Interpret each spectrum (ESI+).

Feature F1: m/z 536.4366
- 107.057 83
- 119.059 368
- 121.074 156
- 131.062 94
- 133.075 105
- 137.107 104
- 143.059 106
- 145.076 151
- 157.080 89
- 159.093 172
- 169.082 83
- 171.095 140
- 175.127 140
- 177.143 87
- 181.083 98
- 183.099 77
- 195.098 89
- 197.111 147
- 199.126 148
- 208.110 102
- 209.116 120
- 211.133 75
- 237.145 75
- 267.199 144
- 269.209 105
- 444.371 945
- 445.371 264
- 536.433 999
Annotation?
Losses from the precursor: C3H9NO2 to 445.371. By mass alone: 145.076 C9H9N2+, 137.107 C8H13N2+, 133.075 C8H9N2+. Formula: undetermined. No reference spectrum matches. It comes off at 541 s.

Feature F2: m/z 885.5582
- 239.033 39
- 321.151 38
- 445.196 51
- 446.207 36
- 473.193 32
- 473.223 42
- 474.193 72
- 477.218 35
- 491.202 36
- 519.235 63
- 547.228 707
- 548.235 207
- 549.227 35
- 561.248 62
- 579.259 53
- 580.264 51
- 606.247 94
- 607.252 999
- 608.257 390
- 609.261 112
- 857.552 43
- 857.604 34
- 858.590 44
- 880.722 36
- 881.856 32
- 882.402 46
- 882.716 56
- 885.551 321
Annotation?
C55H73N4O6+; most likely C55H72N4O6 as [M+H]+. No structure assigned. It comes off at 552 s.

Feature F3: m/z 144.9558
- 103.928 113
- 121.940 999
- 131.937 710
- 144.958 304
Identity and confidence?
Reads as inorganic or metal-containing ion. Estimated probability 0.80. It comes off at 550 s.

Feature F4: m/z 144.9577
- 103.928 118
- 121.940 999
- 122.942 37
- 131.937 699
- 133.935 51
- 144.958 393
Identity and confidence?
Reads as inorganic or metal-containing ion. Estimated probability 0.80. It comes off at 558 s.

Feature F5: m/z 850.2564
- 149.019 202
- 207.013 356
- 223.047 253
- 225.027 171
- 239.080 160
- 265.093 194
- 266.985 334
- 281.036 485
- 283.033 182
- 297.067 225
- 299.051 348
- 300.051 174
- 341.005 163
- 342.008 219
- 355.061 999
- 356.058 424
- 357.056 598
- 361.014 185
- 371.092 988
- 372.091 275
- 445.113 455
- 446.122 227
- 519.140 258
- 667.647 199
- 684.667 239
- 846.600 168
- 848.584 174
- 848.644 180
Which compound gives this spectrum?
Ion formula probably C42H44NO18+. This ion alone may not settle the call. Estimated probability 0.72. It comes off at 556 s.
Fragment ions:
  m/z 207.013 C6H7O8+
  m/z 223.047 C10H9NO5+•
  m/z 225.027 C9H7NO6+•
  m/z 239.080 C11H13NO5+•
  m/z 265.093 C10H17O8+
  m/z 266.985 C6H5NO11+•
  m/z 281.036 C5H13O13+
  m/z 283.033 C11H9NO8+•
  m/z 300.051 C15H10NO6+
  m/z 342.008 C12H8NO11+
  m/z 356.058 C11H16O13+•
  m/z 371.092 C23H15O5+
  m/z 372.091 C15H18NO10+
  m/z 445.113 C22H21O10+
  m/z 446.122 C25H20NO7+
  m/z 519.140 C17H29NO17+•

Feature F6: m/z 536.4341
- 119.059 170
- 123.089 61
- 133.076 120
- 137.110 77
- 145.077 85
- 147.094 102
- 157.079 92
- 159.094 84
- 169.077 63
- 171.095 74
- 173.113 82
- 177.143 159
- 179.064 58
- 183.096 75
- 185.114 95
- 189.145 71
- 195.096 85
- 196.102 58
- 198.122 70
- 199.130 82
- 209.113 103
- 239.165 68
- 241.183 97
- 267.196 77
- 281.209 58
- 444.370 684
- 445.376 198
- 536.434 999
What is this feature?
By mass alone: 133.076 C8H9N2+. Formula: undetermined. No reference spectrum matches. It comes off at 539 s.

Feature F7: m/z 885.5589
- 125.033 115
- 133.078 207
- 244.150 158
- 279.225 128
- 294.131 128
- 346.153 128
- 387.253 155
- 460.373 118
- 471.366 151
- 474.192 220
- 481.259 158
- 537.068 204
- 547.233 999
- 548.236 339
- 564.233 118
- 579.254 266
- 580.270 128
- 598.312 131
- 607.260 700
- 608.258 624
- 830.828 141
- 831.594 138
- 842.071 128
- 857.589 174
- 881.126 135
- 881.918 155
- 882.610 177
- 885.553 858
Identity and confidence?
Ion formula probably C55H73N4O6+. It comes off at 547 s.

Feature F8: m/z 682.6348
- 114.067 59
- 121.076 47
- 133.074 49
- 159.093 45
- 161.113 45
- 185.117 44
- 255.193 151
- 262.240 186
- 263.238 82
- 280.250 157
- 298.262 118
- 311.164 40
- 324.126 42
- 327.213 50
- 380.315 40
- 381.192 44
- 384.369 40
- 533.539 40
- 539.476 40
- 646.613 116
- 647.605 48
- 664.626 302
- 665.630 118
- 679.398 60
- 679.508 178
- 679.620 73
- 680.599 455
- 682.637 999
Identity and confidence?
By mass alone: 121.076 C7H9N2+. Formula: undetermined. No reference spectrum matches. It comes off at 557 s.

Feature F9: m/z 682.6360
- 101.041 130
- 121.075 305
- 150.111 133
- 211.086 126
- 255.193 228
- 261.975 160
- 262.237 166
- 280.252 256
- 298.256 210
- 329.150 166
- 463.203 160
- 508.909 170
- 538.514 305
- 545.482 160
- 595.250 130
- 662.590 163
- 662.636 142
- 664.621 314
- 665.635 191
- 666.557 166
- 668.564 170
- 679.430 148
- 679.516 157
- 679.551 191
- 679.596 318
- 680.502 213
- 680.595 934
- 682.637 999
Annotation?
Ion formula probably C42H84NO5+. Some main peaks are unassigned, so the spectrum may be mixed. It comes off at 541 s.

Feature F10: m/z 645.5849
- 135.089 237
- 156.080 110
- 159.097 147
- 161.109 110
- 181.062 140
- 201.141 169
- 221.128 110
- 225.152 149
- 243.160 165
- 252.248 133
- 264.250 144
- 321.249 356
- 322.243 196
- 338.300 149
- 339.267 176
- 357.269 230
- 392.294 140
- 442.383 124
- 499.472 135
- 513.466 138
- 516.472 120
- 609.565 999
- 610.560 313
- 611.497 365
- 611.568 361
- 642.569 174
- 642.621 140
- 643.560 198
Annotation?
Ion formula probably C42H77O4+. Some main peaks are unassigned, so the spectrum may be mixed. It comes off at 551 s.

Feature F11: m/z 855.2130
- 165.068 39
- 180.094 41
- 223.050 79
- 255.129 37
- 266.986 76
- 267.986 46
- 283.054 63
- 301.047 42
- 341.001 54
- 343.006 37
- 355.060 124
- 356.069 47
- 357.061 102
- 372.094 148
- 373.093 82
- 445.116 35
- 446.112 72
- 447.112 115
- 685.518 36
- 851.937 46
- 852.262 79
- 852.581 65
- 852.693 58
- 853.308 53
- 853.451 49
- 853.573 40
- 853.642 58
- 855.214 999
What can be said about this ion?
Ion formula probably C42H40NaO18+. It comes off at 556 s.

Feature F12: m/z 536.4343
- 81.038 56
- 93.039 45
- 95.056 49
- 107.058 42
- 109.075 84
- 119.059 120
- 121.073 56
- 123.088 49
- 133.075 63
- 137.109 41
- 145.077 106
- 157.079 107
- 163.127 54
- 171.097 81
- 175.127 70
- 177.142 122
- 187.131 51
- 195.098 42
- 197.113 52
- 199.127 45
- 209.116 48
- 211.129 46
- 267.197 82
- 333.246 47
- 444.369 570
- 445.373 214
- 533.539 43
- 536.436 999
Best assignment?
By mass alone: 109.075 C6H9N2+. Formula: undetermined. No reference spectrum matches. It comes off at 541 s.

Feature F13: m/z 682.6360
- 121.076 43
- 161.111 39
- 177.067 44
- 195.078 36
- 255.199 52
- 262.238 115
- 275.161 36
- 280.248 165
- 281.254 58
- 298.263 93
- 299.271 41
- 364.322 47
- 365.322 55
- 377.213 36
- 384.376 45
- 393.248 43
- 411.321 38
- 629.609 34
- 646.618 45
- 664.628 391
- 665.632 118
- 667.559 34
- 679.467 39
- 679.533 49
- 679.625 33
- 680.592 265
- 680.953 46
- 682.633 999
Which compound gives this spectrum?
Ion formula probably C42H84NO5+. It comes off at 558 s.

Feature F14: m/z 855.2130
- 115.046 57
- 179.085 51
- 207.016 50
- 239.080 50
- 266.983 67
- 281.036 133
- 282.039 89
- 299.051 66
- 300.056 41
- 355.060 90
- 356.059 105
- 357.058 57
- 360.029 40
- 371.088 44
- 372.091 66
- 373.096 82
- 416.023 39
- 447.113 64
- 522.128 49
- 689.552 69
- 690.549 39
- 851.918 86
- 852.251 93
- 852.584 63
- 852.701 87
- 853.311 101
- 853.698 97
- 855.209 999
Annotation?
Ion formula probably C42H40NaO18+. This scan alone may not settle the call. Estimated probability 0.78. It comes off at 555 s.
Fragment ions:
  m/z 179.085 C14H11+
  m/z 266.983 C3H7O14+
  m/z 299.051 C14H12NaO6+
  m/z 357.058 C16H14NaO8+
  m/z 360.029 C11H13NaO12+•
  m/z 371.088 C21H16NaO5+
  m/z 855.209 precursor

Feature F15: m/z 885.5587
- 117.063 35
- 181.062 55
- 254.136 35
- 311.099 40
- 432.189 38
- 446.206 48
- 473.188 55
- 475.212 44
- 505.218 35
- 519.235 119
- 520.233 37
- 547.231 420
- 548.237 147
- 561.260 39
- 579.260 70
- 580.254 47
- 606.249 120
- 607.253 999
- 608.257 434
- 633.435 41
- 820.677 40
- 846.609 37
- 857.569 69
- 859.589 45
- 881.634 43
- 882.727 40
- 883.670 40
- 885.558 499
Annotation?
C55H73N4O6+; most likely C55H72N4O6 as [M+H]+. No structure assigned. Estimated probability 0.85. It comes off at 551 s.
Possible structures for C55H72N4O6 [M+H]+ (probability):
  C=CC1=C(C)C2=NC1=CC1=NC(=C(CC)C1=CO)C=c1[nH]c3c(c1C)C(=O)C(C(=O)OC)C=3C1=NC(=C2)C(C)C1CCC(=O)OCC=C(C)CCCC(C)CCCC(C)CCCC(C)C (30%)
  C=CC1=C(C)C2=NC1=CC1=NC(=CC3=NC4=C(C5=NC(=C2)C(C)C5CCC(=O)OCC=C(C)CCCC(C)CCCC(C)CCCC(C)C)C(O)(C(=O)OC)C(=O)C4=C3C)C(CC)=C1C (7%)
  C=CC1=C2C=C3N=C(C=c4[nH]c5c(c4C)C(=O)C(C(=O)OC)C=5C4=NC(=CC(=N2)C1=CO)C(C)C4CCC(=O)OCC=C(C)CCCC(C)CCCC(C)CCCC(C)C)C(CC)=C3C (4%)
  not listed (59%)
Fragment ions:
  m/z 181.062 C8H9N2O3+
  m/z 446.206 C26H28N3O4+
  m/z 519.235 C29H33N3O6+•
  m/z 547.231 C33H31N4O4+
  m/z 579.260 C34H35N4O5+
  m/z 606.249 C35H34N4O6+•
  m/z 607.253 C35H35N4O6+
  m/z 633.435 C38H57N4O4+
  m/z 885.558 precursor

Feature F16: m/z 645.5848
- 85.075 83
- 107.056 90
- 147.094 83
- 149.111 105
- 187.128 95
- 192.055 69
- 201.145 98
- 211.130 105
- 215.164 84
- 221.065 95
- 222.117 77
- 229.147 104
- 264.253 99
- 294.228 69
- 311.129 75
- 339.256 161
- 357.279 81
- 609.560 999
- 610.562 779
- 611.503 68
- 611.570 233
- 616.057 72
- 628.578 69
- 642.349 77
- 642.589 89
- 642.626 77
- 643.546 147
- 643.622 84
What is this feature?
Ion formula probably C42H77O4+. It comes off at 551 s.

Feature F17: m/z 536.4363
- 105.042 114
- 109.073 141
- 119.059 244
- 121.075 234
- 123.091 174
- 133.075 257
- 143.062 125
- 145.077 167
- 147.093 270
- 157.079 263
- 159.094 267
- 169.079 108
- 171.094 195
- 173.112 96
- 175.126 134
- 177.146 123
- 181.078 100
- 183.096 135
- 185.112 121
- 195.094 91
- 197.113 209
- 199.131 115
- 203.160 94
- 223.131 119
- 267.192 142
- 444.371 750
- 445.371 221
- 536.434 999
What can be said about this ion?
By mass alone: 133.075 C8H9N2+, 123.091 C7H11N2+, 121.075 C7H9N2+. Formula: undetermined. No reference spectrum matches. It comes off at 540 s.

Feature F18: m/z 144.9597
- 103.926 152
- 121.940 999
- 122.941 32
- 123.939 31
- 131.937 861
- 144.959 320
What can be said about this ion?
Reads as inorganic or metal-containing ion. Estimated probability 0.80. It comes off at 558 s.

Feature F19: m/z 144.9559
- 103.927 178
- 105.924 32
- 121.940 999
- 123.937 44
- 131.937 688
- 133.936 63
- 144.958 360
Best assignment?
Reads as inorganic or metal-containing ion. Estimated probability 0.80. It comes off at 559 s.

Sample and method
MS platform: maXis
Run type: blank
Dataset: 20200205 FecalKit LCMS Evaluation
Tags: fecal, swabs
MassIVE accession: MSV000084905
